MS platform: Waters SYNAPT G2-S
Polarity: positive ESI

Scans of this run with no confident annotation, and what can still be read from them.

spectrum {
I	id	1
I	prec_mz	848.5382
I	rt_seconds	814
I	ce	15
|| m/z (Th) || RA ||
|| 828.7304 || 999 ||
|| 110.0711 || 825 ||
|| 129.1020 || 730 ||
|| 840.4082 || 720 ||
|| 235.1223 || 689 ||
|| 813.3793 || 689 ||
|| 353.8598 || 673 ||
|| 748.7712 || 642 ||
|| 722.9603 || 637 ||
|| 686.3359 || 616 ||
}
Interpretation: Tentative composition C45H80NNaO10P+. Another ion of the same compound would help confirm this. The spectrum may be mixed.

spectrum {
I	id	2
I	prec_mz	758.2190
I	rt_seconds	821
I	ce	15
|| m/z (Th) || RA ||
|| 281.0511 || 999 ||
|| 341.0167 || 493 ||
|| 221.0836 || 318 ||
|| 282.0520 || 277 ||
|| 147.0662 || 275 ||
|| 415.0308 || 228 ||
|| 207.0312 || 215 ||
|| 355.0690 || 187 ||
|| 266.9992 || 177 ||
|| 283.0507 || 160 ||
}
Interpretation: Fragments with one fitting formula: 147.0662 C7H7N4+. The spectrum may be mixed.

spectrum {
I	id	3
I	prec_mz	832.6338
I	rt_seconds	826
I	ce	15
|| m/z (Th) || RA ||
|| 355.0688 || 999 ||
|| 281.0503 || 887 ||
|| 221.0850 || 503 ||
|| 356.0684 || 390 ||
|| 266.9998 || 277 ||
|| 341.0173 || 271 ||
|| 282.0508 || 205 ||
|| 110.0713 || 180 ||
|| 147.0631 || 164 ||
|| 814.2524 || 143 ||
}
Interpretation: Fragments with one fitting formula: 110.0713 C5H8N3+. The spectrum may be mixed.

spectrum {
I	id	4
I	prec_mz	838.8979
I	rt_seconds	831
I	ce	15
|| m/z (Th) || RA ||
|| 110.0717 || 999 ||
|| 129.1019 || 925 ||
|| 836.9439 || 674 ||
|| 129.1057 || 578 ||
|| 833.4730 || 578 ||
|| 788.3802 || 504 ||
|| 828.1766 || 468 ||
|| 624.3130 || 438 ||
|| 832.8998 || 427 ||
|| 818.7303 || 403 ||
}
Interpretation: Fragments with one fitting formula: 129.1019 C6H13N2O+, 110.0717 C5H8N3+. The spectrum may be mixed.

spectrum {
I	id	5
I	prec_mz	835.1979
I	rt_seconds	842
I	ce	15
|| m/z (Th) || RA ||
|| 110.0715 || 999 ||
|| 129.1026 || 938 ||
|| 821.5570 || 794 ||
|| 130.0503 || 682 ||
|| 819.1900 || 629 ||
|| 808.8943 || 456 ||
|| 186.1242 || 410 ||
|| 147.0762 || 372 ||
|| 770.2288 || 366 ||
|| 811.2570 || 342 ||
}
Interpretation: Fragments with one fitting formula: 147.0762 C5H11N2O3+, 130.0503 C5H8NO3+, 129.1026 C6H13N2O+, 110.0715 C5H8N3+. The spectrum may be mixed.

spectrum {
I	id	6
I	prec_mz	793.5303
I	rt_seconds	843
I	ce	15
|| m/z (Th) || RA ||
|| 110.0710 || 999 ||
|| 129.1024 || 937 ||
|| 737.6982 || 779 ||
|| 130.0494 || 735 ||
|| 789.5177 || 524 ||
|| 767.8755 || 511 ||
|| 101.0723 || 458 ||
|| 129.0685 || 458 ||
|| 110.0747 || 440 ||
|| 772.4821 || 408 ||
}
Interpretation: Fragments with one fitting formula: 129.1024 C6H13N2O+, 110.0710 C5H8N3+. The spectrum may be mixed.

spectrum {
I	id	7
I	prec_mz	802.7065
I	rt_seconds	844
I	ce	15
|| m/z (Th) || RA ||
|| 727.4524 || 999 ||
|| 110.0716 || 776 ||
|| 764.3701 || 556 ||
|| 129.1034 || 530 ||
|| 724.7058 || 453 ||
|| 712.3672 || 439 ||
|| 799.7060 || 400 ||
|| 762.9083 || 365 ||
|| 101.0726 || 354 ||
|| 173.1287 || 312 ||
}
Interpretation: Fragments with one fitting formula: 173.1287 C8H17N2O2+, 110.0716 C5H8N3+. The spectrum may be mixed.

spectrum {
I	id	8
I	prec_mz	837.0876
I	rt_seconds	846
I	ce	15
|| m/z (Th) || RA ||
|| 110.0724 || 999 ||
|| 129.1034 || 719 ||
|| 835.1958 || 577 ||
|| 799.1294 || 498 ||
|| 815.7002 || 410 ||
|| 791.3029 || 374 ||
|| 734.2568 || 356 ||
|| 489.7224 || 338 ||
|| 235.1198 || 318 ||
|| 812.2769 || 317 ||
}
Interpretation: No confident match or formula. The spectrum may be mixed.

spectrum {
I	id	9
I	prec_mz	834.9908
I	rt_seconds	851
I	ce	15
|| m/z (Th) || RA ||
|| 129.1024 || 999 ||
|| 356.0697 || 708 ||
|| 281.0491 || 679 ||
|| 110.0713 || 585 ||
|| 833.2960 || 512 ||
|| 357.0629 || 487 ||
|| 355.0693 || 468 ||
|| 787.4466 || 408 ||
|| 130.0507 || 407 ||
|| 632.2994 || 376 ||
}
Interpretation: Fragments with one fitting formula: 129.1024 C6H13N2O+, 110.0713 C5H8N3+. The spectrum may be mixed.

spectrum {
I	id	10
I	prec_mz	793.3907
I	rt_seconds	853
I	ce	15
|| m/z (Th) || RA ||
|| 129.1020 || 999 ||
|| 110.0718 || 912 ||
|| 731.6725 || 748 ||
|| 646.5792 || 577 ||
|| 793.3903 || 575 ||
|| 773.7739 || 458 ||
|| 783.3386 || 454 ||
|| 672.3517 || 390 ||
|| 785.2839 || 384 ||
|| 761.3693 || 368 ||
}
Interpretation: Fragments with one fitting formula: 129.1020 C6H13N2O+, 110.0718 C5H8N3+. The spectrum may be mixed.

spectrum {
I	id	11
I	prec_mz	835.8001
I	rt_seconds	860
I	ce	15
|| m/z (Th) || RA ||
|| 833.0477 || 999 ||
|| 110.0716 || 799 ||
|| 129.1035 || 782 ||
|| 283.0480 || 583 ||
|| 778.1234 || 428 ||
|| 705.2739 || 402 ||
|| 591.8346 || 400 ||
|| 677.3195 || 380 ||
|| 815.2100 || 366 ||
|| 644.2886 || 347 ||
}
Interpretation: Fragments with one fitting formula: 110.0716 C5H8N3+. The spectrum may be mixed.

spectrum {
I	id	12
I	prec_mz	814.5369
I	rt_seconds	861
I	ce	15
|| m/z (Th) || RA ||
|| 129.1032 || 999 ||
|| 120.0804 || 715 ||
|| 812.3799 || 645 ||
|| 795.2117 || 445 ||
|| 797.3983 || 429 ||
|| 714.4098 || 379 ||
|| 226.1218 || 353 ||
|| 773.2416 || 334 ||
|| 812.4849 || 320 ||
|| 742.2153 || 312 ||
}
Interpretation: Unassigned. The spectrum may be mixed.

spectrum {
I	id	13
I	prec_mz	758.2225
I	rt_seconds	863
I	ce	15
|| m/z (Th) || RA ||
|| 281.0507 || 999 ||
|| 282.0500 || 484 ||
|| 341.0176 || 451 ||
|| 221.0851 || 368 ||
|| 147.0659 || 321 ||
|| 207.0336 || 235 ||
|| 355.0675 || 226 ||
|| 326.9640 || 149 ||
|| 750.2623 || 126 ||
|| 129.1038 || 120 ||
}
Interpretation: Not annotated. The spectrum may be mixed.

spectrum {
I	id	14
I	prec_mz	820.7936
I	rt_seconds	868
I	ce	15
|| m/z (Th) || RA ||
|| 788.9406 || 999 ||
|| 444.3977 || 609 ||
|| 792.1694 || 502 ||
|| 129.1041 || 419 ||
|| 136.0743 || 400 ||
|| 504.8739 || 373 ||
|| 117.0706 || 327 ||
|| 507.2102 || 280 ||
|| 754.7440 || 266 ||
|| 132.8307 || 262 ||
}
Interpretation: Unknown. The spectrum may be mixed.

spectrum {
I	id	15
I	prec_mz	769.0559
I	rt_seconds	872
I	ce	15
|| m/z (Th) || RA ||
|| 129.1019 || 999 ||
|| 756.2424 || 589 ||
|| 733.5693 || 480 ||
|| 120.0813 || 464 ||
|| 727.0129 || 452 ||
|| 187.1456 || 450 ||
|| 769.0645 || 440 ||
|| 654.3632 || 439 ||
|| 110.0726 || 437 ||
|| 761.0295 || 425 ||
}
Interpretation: Fragments with one fitting formula: 129.1019 C6H13N2O+, 120.0813 C8H10N+. The spectrum may be mixed.

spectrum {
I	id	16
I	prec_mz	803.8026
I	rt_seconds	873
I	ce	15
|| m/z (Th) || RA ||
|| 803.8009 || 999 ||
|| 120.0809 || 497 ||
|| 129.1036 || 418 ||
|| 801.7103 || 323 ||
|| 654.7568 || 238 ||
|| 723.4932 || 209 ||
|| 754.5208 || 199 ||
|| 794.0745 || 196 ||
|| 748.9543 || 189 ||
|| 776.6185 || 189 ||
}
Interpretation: Fragments with one fitting formula: 120.0809 C8H10N+. The spectrum may be mixed.

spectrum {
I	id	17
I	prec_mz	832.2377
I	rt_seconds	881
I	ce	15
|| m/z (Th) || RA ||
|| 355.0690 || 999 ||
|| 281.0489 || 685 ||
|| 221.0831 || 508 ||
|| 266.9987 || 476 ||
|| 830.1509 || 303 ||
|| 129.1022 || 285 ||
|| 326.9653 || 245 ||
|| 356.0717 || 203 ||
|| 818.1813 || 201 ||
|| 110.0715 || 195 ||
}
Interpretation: Fragments with one fitting formula: 129.1022 C6H13N2O+, 110.0715 C5H8N3+. The spectrum may be mixed.

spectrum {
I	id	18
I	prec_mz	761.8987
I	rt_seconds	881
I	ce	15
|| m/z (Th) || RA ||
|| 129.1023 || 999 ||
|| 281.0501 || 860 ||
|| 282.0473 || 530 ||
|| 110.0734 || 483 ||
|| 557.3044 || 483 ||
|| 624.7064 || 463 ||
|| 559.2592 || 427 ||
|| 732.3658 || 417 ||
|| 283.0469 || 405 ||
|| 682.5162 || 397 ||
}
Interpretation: Fragments with one fitting formula: 129.1023 C6H13N2O+. The spectrum may be mixed.

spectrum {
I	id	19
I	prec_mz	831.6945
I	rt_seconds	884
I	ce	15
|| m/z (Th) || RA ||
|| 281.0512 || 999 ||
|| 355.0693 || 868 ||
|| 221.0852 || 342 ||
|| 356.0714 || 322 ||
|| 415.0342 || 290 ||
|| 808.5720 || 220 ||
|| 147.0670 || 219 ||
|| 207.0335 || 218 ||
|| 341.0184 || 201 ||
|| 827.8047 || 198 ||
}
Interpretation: Fragments with one fitting formula: 147.0670 C7H7N4+. The spectrum may be mixed.

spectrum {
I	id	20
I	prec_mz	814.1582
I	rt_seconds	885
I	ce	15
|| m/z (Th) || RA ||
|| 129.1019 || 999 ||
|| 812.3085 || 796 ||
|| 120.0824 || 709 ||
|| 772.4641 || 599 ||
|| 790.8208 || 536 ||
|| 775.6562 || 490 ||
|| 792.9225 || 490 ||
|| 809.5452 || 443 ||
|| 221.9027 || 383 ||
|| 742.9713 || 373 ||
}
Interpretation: Fragments with one fitting formula: 129.1019 C6H13N2O+. The spectrum may be mixed.

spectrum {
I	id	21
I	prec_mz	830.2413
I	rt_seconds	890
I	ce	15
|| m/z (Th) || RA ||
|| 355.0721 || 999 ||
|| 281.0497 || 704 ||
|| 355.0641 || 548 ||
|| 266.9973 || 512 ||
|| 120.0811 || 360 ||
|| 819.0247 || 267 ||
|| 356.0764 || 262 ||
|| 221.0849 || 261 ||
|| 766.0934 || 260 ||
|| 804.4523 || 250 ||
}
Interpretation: Fragments with one fitting formula: 120.0811 C8H10N+. The spectrum may be mixed.

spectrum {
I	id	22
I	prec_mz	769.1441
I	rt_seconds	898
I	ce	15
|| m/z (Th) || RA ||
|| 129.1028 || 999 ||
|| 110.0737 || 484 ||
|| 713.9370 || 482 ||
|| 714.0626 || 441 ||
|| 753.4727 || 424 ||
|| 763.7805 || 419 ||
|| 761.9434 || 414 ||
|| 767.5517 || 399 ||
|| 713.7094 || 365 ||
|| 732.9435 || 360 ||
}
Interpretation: Fragments with one fitting formula: 129.1028 C6H13N2O+. The spectrum may be mixed.

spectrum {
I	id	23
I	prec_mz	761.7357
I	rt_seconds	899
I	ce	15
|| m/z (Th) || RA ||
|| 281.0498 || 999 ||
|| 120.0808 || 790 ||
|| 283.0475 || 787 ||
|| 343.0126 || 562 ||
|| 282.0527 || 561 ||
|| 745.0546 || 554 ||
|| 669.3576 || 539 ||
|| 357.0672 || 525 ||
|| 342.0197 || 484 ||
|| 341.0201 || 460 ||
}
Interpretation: Likely multiply charged ion. Another ion of the same compound would help confirm this. The spectrum may be mixed.

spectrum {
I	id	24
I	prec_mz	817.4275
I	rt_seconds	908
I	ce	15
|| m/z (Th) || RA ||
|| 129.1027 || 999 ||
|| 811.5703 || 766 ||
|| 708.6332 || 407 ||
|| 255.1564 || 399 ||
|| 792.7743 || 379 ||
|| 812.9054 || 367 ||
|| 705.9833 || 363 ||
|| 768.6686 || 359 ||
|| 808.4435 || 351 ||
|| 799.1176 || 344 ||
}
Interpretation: Fragments with one fitting formula: 129.1027 C6H13N2O+. The spectrum may be mixed.

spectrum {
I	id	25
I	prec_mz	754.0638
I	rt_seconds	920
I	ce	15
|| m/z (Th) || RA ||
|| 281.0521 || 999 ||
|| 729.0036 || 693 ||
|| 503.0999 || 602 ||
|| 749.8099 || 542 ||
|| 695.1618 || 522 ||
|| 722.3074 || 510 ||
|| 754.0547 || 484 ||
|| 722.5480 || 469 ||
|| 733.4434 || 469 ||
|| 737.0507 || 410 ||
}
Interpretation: No confident match or formula. The spectrum may be mixed.

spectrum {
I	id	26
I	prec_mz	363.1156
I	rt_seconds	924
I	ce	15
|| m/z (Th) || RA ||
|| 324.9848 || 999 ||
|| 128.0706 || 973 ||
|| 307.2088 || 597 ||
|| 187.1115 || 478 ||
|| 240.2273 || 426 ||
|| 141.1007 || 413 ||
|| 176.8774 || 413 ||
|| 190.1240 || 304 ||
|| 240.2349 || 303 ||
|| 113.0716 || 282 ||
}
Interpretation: Fragments with one fitting formula: 128.0706 C6H10NO2+.

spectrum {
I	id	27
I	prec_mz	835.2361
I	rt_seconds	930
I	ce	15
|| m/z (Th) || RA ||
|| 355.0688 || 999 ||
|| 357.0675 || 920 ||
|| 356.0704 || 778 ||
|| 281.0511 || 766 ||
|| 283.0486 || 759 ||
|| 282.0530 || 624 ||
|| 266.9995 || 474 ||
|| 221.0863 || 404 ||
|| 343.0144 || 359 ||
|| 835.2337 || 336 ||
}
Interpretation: No confident match or formula.

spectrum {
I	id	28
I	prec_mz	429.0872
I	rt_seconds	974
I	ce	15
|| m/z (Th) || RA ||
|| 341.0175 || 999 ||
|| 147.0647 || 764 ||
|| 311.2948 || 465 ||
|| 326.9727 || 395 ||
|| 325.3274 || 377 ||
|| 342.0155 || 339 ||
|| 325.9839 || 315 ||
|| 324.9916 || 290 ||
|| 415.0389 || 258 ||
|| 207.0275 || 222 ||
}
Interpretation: Not annotated.

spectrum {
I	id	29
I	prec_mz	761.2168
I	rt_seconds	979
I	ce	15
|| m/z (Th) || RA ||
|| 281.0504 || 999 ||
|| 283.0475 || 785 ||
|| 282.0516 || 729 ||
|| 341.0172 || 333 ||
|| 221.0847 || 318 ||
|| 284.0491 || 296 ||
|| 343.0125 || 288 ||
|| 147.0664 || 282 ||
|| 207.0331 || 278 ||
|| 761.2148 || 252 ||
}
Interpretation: Fragments with one fitting formula: 147.0664 C7H7N4+.

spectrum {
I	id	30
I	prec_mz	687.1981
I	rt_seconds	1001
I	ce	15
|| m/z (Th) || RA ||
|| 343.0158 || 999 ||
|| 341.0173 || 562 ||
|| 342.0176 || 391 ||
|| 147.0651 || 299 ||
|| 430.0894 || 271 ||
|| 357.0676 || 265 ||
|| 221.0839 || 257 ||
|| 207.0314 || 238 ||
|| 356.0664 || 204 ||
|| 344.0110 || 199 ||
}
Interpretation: Fragments with one fitting formula: 147.0651 C6H11O4+.
